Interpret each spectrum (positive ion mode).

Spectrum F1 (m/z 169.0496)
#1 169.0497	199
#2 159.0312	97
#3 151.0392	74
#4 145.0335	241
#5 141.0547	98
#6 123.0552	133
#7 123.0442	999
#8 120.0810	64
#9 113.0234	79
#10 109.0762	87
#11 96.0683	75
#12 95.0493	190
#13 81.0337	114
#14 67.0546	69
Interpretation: Likely formula C8H8O4 ([M+H]+, ion C8H9O4+). Confidence 0.76. Eluted at 30 s.
Assigned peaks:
  169.0497: C8H9O4+ (precursor)
  151.0392: C8H7O3+ loss of H2O
  141.0547: C7H9O3+ loss of CO
  123.0442: C7H7O2+ loss of CH2O2
  113.0234: C5H5O3+ loss of C3H4O
  95.0493: C6H7O+ loss of C2H2O3
  81.0337: C5H5O+ loss of C3H4O3
  67.0546: C5H7+

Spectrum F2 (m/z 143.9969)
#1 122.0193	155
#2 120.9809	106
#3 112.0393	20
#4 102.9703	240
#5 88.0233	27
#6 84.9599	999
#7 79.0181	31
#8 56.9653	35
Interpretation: Reads as inorganic or metal-containing ion. Confidence 0.80. Eluted at 33 s.

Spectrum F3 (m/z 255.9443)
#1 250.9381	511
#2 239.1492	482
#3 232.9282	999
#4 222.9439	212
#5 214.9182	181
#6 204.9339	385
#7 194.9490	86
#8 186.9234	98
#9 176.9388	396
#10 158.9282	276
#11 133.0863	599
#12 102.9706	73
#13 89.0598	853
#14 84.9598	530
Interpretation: Reads as inorganic or metal-containing ion. Confidence 0.80. Eluted at 43 s.

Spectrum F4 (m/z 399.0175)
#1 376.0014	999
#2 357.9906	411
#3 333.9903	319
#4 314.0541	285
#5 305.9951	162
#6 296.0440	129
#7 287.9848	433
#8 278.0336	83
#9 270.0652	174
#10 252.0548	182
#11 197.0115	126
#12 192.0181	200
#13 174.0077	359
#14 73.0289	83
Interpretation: Small ions: 73.0289 C3H5O2+. Formula: undetermined. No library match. Eluted at 36 s.

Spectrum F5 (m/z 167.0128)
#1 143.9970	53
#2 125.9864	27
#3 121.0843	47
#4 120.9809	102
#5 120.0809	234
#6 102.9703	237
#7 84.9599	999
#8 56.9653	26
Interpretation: Likely calcium adduct ion: CaC5H7N2O2+. Confidence 0.86. Eluted at 34 s.

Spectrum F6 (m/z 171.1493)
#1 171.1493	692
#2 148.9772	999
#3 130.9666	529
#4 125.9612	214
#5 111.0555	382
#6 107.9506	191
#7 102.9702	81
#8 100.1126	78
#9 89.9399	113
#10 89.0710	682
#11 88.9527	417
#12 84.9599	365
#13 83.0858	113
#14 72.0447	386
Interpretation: Ion formula probably C9H19N2O+. Much of the strong signal is not assigned to this ion. Eluted at 45 s.

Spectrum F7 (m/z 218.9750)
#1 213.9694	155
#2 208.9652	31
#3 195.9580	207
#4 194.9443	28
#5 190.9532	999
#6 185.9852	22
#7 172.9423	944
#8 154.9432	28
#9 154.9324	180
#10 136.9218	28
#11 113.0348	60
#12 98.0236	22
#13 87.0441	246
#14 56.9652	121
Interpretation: Reads as inorganic or metal-containing ion. Confidence 0.80. Eluted at 46 s.

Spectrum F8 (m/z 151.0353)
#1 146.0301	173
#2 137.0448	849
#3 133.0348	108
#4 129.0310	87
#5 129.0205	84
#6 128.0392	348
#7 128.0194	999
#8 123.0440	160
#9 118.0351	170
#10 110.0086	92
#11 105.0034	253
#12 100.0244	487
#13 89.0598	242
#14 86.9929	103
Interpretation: Formula: undetermined. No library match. Eluted at 28 s.

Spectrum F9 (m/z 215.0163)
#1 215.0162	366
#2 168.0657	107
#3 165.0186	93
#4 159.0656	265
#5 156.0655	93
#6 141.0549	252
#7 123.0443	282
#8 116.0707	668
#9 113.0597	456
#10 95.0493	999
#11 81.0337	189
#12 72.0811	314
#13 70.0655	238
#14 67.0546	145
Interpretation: Formula: undetermined. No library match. Eluted at 29 s.

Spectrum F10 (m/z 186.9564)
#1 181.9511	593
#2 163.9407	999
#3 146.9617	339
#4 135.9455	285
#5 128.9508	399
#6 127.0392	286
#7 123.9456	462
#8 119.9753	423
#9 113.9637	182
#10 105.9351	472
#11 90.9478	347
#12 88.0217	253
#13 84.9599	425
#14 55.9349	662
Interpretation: Reads as inorganic or metal-containing ion. Confidence 0.80. Eluted at 42 s.

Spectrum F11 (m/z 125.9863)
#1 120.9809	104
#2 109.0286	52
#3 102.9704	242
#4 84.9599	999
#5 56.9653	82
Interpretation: Likely calcium adduct ion: CaC3H4NO2+. Confidence 0.65. Eluted at 33 s.

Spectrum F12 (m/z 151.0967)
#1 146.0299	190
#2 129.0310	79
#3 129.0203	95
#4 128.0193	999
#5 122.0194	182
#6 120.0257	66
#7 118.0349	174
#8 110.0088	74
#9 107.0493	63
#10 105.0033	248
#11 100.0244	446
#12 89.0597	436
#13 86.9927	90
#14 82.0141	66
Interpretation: Ion formula C6H15O4+; adduct and structure open. A better scan would help confirm this. Much of the strong signal is not assigned to this ion. Eluted at 39 s.

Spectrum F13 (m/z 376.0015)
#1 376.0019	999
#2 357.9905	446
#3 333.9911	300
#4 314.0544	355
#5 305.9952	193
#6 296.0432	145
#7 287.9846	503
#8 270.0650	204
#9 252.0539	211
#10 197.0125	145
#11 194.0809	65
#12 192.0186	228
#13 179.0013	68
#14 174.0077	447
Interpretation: Precursor loses H2O to 357.9905, C2H2O to 333.9911, SO3 to 296.0432. Candidate ion formulas, none certain: C11H16KNO7PS+ (90% of fragment height). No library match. Eluted at 37 s.

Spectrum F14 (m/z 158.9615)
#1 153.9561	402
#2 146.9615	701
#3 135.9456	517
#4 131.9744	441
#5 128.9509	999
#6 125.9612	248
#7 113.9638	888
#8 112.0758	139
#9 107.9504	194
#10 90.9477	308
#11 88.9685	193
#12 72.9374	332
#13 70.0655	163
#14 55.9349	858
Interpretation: Reads as inorganic or metal-containing ion. Confidence 0.80. Eluted at 37 s.

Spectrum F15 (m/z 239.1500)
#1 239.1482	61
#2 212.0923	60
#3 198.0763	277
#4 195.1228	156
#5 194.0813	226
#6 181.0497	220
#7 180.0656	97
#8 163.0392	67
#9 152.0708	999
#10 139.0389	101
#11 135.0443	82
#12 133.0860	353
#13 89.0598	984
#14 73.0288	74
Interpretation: Ion formula C10H23O6+; adduct and structure open. Much of the strong signal is not assigned to this ion. Eluted at 35 s.

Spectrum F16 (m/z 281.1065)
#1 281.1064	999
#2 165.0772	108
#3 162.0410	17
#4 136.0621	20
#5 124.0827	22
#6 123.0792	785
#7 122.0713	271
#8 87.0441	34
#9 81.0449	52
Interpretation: [M+H]+ of C12H16N4O2S; best candidate, uncertain: Cc1ncc(Cn2c(C)c(CCO)sc2=O)c(N)n1. Confidence 0.66. Eluted at 35 s.
Assigned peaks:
  281.1064: C12H17N4O2S+ (precursor)
  165.0772: C7H9N4O+
  123.0792: C6H9N3+•
  122.0713: C6H8N3+
  87.0441: C4H7O2+
  81.0449: C4H5N2+
Candidates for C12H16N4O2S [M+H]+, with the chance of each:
  Cc1ncc(Cn2c(C)c(CCO)sc2=O)c(N)n1: 66%
  something else: 34%

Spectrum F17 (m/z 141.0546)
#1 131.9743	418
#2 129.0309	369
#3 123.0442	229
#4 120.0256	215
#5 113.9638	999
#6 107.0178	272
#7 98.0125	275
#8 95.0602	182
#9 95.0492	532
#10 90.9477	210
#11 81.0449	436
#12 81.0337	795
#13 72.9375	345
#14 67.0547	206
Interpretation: Likely formula C7H8O3 ([M+H]+, ion C7H9O3+). Much of the strong signal is not assigned to this ion. Eluted at 30 s.

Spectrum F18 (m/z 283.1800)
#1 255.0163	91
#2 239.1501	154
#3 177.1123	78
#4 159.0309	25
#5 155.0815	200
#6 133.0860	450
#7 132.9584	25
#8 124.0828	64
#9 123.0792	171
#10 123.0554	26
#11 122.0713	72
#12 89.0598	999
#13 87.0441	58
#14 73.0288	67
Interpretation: Small ions: 89.0598 C4H9O2+, 73.0288 C3H5O2+. Commonly read as 89.0598 (polyethylene glycol unit), though other structures fit. Formula: undetermined. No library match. Eluted at 32 s.

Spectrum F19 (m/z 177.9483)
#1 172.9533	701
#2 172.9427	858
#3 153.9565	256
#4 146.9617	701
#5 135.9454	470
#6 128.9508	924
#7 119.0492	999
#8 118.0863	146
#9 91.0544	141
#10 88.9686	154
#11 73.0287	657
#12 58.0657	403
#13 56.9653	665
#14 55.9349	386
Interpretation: Reads as inorganic or metal-containing ion. Confidence 0.80. Eluted at 42 s.

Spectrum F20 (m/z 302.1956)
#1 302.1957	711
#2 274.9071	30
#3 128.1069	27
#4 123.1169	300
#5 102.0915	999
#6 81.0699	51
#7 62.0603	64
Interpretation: Likely CC1(C)CC(OC(=O)CCC(=O)O)CC(C)(C)N1CCO (C15H27NO5, [M+H]+). Confidence 0.70. Eluted at 44 s.
Assigned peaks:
  302.1957: C15H28NO5+ (precursor)
  123.1169: C9H15+
  102.0915: C5H12NO+
  81.0699: C6H9+
  62.0603: C2H8NO+
Candidates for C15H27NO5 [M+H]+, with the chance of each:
  CC1(C)CC(OC(=O)CCC(=O)O)CC(C)(C)N1CCO: 70%
  something else: 30%

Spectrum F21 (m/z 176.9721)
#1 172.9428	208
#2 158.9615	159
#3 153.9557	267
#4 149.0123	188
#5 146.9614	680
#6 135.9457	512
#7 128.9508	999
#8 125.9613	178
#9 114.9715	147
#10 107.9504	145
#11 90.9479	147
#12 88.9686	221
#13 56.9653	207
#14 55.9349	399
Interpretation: Reads as inorganic or metal-containing ion. Confidence 0.80. Eluted at 44 s.

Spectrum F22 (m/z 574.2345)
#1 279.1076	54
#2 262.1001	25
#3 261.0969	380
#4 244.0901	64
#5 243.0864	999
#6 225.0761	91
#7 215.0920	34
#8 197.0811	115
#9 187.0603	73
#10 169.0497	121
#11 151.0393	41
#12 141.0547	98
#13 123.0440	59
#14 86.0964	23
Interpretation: Likely formula C22H36O16 ([M+NH4]+, ion C22H40NO16+). Confidence 0.81. Eluted at 32 s.
Assigned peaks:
  279.1076: C11H19O8+
  261.0969: C11H17O7+
  243.0864: C11H15O6+
  225.0761: C11H13O5+
  197.0811: C10H13O4+
  187.0603: C8H11O5+
  169.0497: C8H9O4+
  151.0393: C8H7O3+
  141.0547: C7H9O3+
  123.0440: C7H7O2+

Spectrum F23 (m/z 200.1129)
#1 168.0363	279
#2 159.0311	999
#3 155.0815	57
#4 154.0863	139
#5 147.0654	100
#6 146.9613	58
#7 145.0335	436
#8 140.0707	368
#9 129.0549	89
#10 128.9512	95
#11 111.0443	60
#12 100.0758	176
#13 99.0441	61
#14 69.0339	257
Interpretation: Ion formula C6H18NO6+; adduct and structure open. A better scan would help confirm this. Much of the strong signal is not assigned to this ion. Eluted at 29 s.

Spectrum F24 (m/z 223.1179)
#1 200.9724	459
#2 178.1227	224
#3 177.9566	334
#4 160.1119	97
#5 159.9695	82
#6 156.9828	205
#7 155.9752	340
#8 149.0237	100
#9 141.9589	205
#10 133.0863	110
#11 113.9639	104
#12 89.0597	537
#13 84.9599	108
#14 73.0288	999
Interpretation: Likely 2-[2-[2-(2-hydroxyethoxy)ethoxy]ethoxy]ethyl formate, O=COCCOCCOCCOCCO (C9H18O6, [M+H]+). Much of the strong signal is not assigned to this ion. Eluted at 46 s.

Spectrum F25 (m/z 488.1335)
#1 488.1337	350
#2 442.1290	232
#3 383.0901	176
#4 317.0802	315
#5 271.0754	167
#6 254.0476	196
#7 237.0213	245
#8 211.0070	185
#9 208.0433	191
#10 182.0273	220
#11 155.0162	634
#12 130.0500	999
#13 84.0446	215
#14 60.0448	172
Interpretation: Precursor loses CH2O2 to 442.1290. Small ions: 130.0500 C5H8NO3+, 84.0446 C4H6NO+, 60.0448 C2H6NO+. Commonly read as 84.0446 (glutamate or glutamine fragment), though other structures fit. Candidate ion formulas, none certain: C19H26N3O10S+ (100% of fragment height). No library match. Eluted at 32 s.

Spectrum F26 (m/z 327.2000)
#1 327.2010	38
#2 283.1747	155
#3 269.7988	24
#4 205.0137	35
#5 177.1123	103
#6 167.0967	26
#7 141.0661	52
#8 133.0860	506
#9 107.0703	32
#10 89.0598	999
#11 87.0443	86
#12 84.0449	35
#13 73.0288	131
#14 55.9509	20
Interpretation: Likely heptaethylene glycol, OCCOCCOCCOCCOCCOCCOCCO (C14H30O8, [M+H]+). Likely class: Organooxygen compounds. Confidence 0.74. Eluted at 40 s.
Assigned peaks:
  327.2010: C14H31O8+ (precursor)
  283.1747: C12H27O7+ loss of C2H4O
  177.1123: C8H17O4+ (*CCOCCOCCOCCO)
  133.0860: C6H13O3+ (*CCOCCOCCO)
  89.0598: C4H9O2+ (*CCOCCO)
  87.0443: C4H7O2+
  73.0288: C3H5O2+
Candidates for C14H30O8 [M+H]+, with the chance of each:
  heptaethylene glycol, OCCOCCOCCOCCOCCOCCOCCO: 74%
  something else: 26%

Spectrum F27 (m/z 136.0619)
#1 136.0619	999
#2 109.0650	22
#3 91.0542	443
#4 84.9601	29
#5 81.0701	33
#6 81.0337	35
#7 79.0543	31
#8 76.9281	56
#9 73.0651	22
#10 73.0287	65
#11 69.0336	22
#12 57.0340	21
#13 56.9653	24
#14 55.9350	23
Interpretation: Ion formula probably C5H6N5+. A better scan would help confirm this. Eluted at 41 s.

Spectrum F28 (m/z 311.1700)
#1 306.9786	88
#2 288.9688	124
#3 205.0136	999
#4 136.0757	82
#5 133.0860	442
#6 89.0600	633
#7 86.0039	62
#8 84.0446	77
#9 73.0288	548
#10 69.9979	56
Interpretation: Likely formula C13H26O8 ([M+H]+, ion C13H27O8+). A better scan would help confirm this. Confidence 0.89. Eluted at 43 s.
Assigned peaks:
  133.0860: C6H13O3+
  89.0600: C4H9O2+
  73.0288: C3H5O2+
Candidates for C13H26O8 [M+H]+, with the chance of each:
  O=COCCOCCOCCOCCOCCOCCO: 43%
  O=C(O)CCOCCOCCOCCOCCOCCO: 4%
  something else: 53%

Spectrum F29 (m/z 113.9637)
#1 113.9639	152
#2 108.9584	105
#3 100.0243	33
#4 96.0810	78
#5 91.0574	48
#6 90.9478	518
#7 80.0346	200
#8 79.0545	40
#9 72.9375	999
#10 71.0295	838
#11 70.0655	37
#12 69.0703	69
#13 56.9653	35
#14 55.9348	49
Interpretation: Likely iron adduct ion: FeC2H4NO+. Confidence 0.97. Eluted at 34 s.

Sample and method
Source given for the study: environmental samples
Instrument: Q Exactive
Preparation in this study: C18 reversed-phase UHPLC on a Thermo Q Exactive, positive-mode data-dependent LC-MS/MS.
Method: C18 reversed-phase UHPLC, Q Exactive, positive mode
Data set: EMP 500 Metabolomics
